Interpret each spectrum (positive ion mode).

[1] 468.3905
89.0598;100%|93.0699;47% [C7H9+]
109.0650;46% [C7H9O+]|125.0961;49%
133.0860;69%|151.1118;56% [C10H15O+]
207.1379;56% [C13H19O2+]|283.1751;76% [C12H27O7+]
383.2600;47%|401.2730;45%
What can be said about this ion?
C24H54NO7+; most likely C24H50O7 as [M+NH4]+. No structure assigned. Likely class: Organooxygen compounds. This scan alone may not settle the call. tR 639 s.
Structure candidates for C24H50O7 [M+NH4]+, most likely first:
- Hexaethylene glycol monododecyl ether, CCCCCCCCCCCCOCCOCCOCCOCCOCCOCCO 30%
- CCCCCCCCCCC(C)OCCOCCOCCOCCOCCOCCO (in silico) 4%
- other 66%

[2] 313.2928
83.0858;100% [C6H11+]|85.1014;26% [C6H13+]
95.0857;13% [C7H11+]|97.1013;50% [C7H13+]
111.1170;49% [C8H15+]|125.1326;40% [C9H17+]
185.0963;22%|263.2007;11%
299.2224;11%|313.2930;32% [C20H41S+ precursor]
Identity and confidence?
Best ion formula, uncertain: C20H41S+. tR 642 s.

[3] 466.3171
109.0649;28% [C7H9O+]|125.0962;30%
127.0754;62% [C7H11O2+]|135.0805;39%
151.1119;27% [C10H15O+]|187.1118;27% [C13H15O+]
207.1382;29% [C13H19O2+]|381.2426;22% [C25H33O3+ loss of CH11NO3]
386.2961;100%|399.2538;39% [C25H35O4+ loss of CH9NO2]
Best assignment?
C26H44NO6+; most likely C26H40O6 as [M+NH4]+. No structure assigned. tR 635 s.

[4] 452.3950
85.1013;26% [C6H13+]|89.0598;100%
101.0964;3%|117.0910;5% [C6H13O2+]
133.0859;70%|151.0969;4%
177.1123;10%|195.1231;3%
239.1491;72% [C10H23O6+]|257.2466;5%
What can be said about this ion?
Likely CCCCCCCCCCCCCCOCCOCCOCCOCCOCCO or a close isomer (C24H50O6, [M+NH4]+). Likely class: Organooxygen compounds. tR 676 s.
Structure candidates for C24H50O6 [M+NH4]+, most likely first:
- CCCCCCCCCCCCCCOCCOCCOCCOCCOCCO 74%
- other 26%

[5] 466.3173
93.0700;59% [C7H9+]|109.0648;78% [C7H9O+]
123.0804;57%|125.0961;96%
135.0804;72%|151.1120;98% [C10H15O+]
187.1118;100% [C13H15O+]|205.1225;88% [C13H17O2+]
207.1386;55% [C13H19O2+]|399.2524;99% [C25H35O4+ loss of CH9NO2]
Which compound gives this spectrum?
C26H44NO6+; most likely C26H40O6 as [M+NH4]+. No structure assigned. tR 650 s.

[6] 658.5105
85.1014;17% [C6H13+]|89.0599;100% [C4H9O2+]
93.0699;12% [C7H9+]|99.0442;12% [C5H7O2+]
109.0648;15% [C7H9O+]|111.0806;14% [C7H11O+]
133.0860;70%|133.1008;12%
135.0807;12%|177.1126;22% [C8H17O4+]
Best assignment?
C33H72NO11+; most likely C33H68O11 as [M+NH4]+. No structure assigned. Likely class: Organooxygen compounds. tR 653 s.
Structure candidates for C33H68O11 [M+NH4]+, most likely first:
- C13-Alcohol-10-ethoxylate, CCCCCCCCCCCCCOCCOCCOCCOCCOCCOCCOCCOCCOCCOCCO 20%
- other 80%

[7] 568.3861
85.0650;77% [C5H9O+]|93.0700;79% [C7H9+]
99.0441;95% [C5H7O2+]|107.0856;78% [C8H11+]
109.0650;99% [C7H9O+]|111.0804;100% [C7H11O+]
125.0962;100%|133.1013;87%
135.0807;82%|151.1120;99% [C10H15O+]
What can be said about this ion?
C31H54NO8+; most likely C31H50O8 as [M+NH4]+. No structure assigned. tR 630 s.

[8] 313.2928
81.0701;8% [C6H9+]|83.0857;100% [C6H11+]
85.1014;26% [C6H13+]|95.0857;11% [C7H11+]
97.1013;51% [C7H13+]|109.1013;9% [C8H13+]
111.1169;50% [C8H15+]|125.1326;36% [C9H17+]
185.0964;22%|313.2935;35% [C20H41S+ precursor]
Identity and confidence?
Best ion formula, uncertain: C20H41S+. tR 648 s.

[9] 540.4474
85.1013;5% [C6H13+]|87.0442;3%
89.0598;100%|107.0700;2%
133.0859;70%|177.1123;19%
221.1385;3%|239.1486;4%
283.1760;4% [C12H27O7+]|327.2016;42% [C14H31O8+]
What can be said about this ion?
Tentatively CCCCCCCCCCCCCCOCCOCCOCCOCCOCCOCCOCCO or a related isomer (C28H58O8, [M+NH4]+). Likely class: Organooxygen compounds. tR 675 s.
Structure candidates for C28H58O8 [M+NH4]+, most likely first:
- CCCCCCCCCCCCCCOCCOCCOCCOCCOCCOCCOCCO 60%
- other 40%

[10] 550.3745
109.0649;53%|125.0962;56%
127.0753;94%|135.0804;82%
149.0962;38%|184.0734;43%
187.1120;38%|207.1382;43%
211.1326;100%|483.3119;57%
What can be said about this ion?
Tentative formulas, best first: C31H52NO7+, score 0.87. Under C31H52NO7+: main product ions: 483.3119 C30H43O5+, 211.1326 C12H19O3+, 207.1382 C13H19O2+, 187.1120 C13H15O+, 127.0753 C7H11O2+, 109.0649 C7H9O+. tR 659 s.

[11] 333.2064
91.0543;100% [C7H7+]|92.0577;41%
111.0805;50% [C7H11O+]|125.0962;53%
135.0805;49%|169.1226;41% [C10H17O2+]
187.1119;54% [C13H15O+]|241.2722;54%
315.1966;39% [C20H27O3+ loss of H2O]|333.2048;65% [C20H29O4+ precursor]
Which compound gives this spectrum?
C20H29O4+; most likely C20H28O4 as [M+H]+. No structure assigned. tR 637 s.

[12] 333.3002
83.0857;4%|85.1013;100% [C6H13+]
89.0598;28%|99.1168;6% [C7H15+]
117.0910;12% [C6H13O2+]|125.0959;4%
133.0861;4%|151.0966;9% [C6H15O4+]
203.1280;7%|204.1317;8%
What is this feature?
Tentatively 2-[2-(2-tridecoxyethoxy)ethoxy]ethanol, CCCCCCCCCCCCCOCCOCCOCCO or a related isomer (C19H40O4, [M+H]+). Likely class: Organooxygen compounds. tR 668 s.
Structure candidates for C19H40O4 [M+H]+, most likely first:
- 1-[1-(1-decoxypropan-2-yloxy)propan-2-yloxy]propan-2-ol, CCCCCCCCCCOCC(C)OCC(C)OCC(C)O 26%
- 2-[2-(2-tridecoxyethoxy)ethoxy]ethanol, CCCCCCCCCCCCCOCCOCCOCCO 11%
- CC(CO)OCC(C)OCC(C)OC(C)(C)C(C)CC(C)(C)C 3%
- other 60%

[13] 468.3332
85.0650;48% [C5H9O+]|93.0700;52% [C7H9+]
109.0649;75% [C7H9O+]|125.0962;55%
133.1013;55%|135.0805;100%
151.1119;60% [C10H15O+]|207.1380;59% [C13H19O2+]
383.2591;98% [C25H35O3+ loss of CH11NO3]|401.2710;68%
What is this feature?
Best ion formula, uncertain: C26H46NO6+. tR 617 s.

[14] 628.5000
85.0647;3%|87.0441;5% [C4H7O2+]
89.0598;100% [C4H9O2+]|125.0962;3%
133.0860;70%|135.0804;4%
159.1172;3%|177.1122;20% [C8H17O4+]
371.2310;4%|415.2538;20% [C18H39O10+]
What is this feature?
Tentatively CCCCCCCCCCCCCCOCCOCCOCCOCCOCCOCCOCCOCCOCCO or a related isomer (C32H66O10, [M+NH4]+). tR 674 s.
Structure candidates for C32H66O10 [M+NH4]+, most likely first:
- CCCCCCCCCCCCCCOCCOCCOCCOCCOCCOCCOCCOCCOCCO 64%
- other 36%

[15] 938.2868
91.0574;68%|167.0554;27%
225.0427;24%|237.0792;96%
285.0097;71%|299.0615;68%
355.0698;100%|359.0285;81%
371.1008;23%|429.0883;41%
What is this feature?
Reads as siloxane background ion. tR 734 s.

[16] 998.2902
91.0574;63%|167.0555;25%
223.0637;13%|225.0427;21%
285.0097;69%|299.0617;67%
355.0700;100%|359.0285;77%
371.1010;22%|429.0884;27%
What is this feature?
Reads as siloxane background ion. tR 741 s.

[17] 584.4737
87.0443;4%|89.0598;100% [C4H9O2+]
107.0856;3%|111.0804;3%
125.0961;3%|133.0859;68%
177.1121;26% [C8H17O4+]|283.1751;4%
327.2008;3%|371.2277;29% [C16H35O9+]
What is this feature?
Tentatively CCCCCCCCCCCCCCOCCOCCOCCOCCOCCOCCOCCOCCO or a related isomer (C30H62O9, [M+NH4]+). tR 675 s.
Structure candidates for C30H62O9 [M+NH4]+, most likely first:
- CCCCCCCCCCCCCCOCCOCCOCCOCCOCCOCCOCCOCCO 58%
- other 42%

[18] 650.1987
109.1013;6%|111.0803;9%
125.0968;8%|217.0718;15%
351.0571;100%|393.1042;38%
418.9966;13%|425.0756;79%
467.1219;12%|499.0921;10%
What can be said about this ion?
Fragments with one fitting formula: 111.0803 C7H11O+, 109.1013 C8H13+. tR 718 s.

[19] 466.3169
87.0442;100% [C4H7O2+]|117.0543;26% [C5H9O3+]
121.0647;16%|123.0805;18%
125.0962;24%|135.0807;27%
187.1122;32% [C13H15O+]|207.1375;32% [C13H19O2+]
381.2425;17% [C25H33O3+ loss of CH11NO3]|399.2530;28% [C25H35O4+ loss of CH9NO2]
Annotation?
C26H44NO6+; most likely C26H40O6 as [M+NH4]+. No structure assigned. tR 671 s.

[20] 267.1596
98.9843;100%|99.0441;29% [C5H7O2+]
121.1012;31%|123.0805;28%
149.0962;26%|191.1067;27% [C12H15O2+ loss of C3H8O2]
209.1173;82% [C12H17O3+ loss of C3H6O]|231.1382;26% [C15H19O2+ loss of 2 H2O]
249.1486;39% [C15H21O3+ loss of H2O]|267.1579;56% [C15H23O4+ precursor]
Best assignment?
Composition C15H23O4+; not identified further. tR 611 s.

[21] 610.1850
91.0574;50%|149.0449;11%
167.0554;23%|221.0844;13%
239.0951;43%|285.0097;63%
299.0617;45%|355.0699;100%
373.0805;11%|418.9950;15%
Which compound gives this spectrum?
Reads as siloxane background ion. tR 725 s.

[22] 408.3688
83.0856;3%|85.1013;14% [C6H13+]
89.0598;100%|107.0702;8% [C4H11O3+]
133.0860;44%|151.0966;7% [C6H15O4+]
177.1124;12%|195.1228;44% [C8H19O5+]
285.2793;4%|391.3418;48% [C22H47O5+ loss of NH3]
Which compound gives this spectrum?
Tentatively 2-[2-[2-(2-tetradecoxyethoxy)ethoxy]ethoxy]ethanol, CCCCCCCCCCCCCCOCCOCCOCCOCCO or a related isomer (C22H46O5, [M+NH4]+). Likely class: Organooxygen compounds. tR 684 s.
Structure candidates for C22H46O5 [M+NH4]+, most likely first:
- 2-[2-[2-(2-tetradecoxyethoxy)ethoxy]ethoxy]ethanol, CCCCCCCCCCCCCCOCCOCCOCCOCCO 69%
- other 31%

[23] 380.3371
85.1013;14% [C6H13+]|89.0598;100%
107.0702;7% [C4H11O3+]|133.0859;47%
151.0966;6% [C6H15O4+]|177.1122;12%
195.1226;40% [C8H19O5+]|251.0468;12%
257.2474;4%|363.3108;46% [C20H43O5+ loss of NH3]
Identity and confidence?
Likely 3,6,9,12-Tetraoxatetracosan-1-ol, CCCCCCCCCCCCOCCOCCOCCOCCO or a close isomer (C20H42O5, [M+NH4]+). Likely class: Organooxygen compounds. tR 658 s.
Structure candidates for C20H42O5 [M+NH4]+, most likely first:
- 3,6,9,12-Tetraoxatetracosan-1-ol, CCCCCCCCCCCCOCCOCCOCCOCCO 83%
- 2-[2-[2-[2-(3-methylundecoxy)ethoxy]ethoxy]ethoxy]ethanol, CCCCCCCCC(C)CCOCCOCCOCCOCCO 6%
- other 11%

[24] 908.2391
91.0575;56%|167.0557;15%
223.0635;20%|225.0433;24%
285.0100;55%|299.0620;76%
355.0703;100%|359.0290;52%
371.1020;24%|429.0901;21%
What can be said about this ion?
Reads as siloxane background ion. tR 720 s.

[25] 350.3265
85.1013;31% [C6H13+]|89.0598;75%
93.0699;2%|99.1168;3%
107.0702;4% [C4H11O3+]|113.1324;2%
127.1477;2%|133.0860;17%
151.0966;100% [C6H15O4+]|333.3002;12% [C19H41O4+ loss of NH3]
Best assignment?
Tentatively 2-[2-(2-tridecoxyethoxy)ethoxy]ethanol, CCCCCCCCCCCCCOCCOCCOCCO or a related isomer (C19H40O4, [M+NH4]+). Likely class: Organooxygen compounds. tR 657 s.
Structure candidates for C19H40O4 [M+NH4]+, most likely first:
- 2-[2-(2-tridecoxyethoxy)ethoxy]ethanol, CCCCCCCCCCCCCOCCOCCOCCO 57%
- other 43%

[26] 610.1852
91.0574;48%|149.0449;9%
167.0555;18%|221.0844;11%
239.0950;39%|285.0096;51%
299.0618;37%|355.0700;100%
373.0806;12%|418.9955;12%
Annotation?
Reads as siloxane background ion. tR 736 s.

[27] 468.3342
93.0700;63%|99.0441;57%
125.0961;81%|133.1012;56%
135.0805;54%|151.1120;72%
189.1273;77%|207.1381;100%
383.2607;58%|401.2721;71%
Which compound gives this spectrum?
Tentative formulas, best first: C26H46NO6+, score 0.10. Fragments with one fitting formula: 151.1120 C10H15O+, 99.0441 C5H7O2+, 93.0700 C7H9+. tR 622 s.

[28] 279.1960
93.0700;8% [C7H9+]|95.0856;9% [C7H11+]
107.0856;9% [C8H11+]|109.0649;9% [C7H9O+]
119.0855;9% [C9H11+]|123.0806;8%
125.0961;8%|149.0235;44%
151.1118;13% [C10H15O+]|279.1959;100% [C17H27O3+ precursor]
What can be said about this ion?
Composition C17H27O3+; not identified further. tR 611 s.

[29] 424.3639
89.0598;100%|109.0648;16% [C7H9O+]
123.0805;16%|125.0963;27%
133.0860;63%|135.0804;39%
151.1119;17% [C10H15O+]|187.1117;35%
239.1490;49% [C10H23O6+]|407.3355;19% [C22H47O6+ loss of NH3]
What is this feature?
Likely Laureth-5, CCCCCCCCCCCCOCCOCCOCCOCCOCCO or a close isomer (C22H46O6, [M+NH4]+). tR 640 s.
Structure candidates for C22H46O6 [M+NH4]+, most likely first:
- Laureth-5, CCCCCCCCCCCCOCCOCCOCCOCCOCCO 43%
- CCCCCCCCOCCOCCOCCOCCOCCOCCCC 3%
- other 54%

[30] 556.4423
85.0650;58% [C5H9O+]|89.0598;100% [C4H9O2+]
93.0700;66% [C7H9+]|109.0647;74% [C7H9O+]
111.0804;85% [C7H11O+]|123.0804;61%
125.0963;86%|133.0861;61%
133.1010;62%|135.0807;63%
Annotation?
C28H62NO9+; most likely C28H58O9 as [M+NH4]+. No structure assigned. This scan alone may not settle the call. tR 655 s.
Structure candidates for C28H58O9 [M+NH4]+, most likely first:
- Octaethylene glycol monododecyl ether, CCCCCCCCCCCCOCCOCCOCCOCCOCCOCCOCCOCCO 39%
- other 61%

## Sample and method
Source given for the study: environmental samples
Instrument: Q Exactive
Preparation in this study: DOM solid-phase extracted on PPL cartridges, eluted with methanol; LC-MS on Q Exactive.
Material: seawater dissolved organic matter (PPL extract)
Extract: PPL solid-phase extraction, methanol
Setting: water depth 900 m
Title: DOM - Patagonia Fjord
Tags: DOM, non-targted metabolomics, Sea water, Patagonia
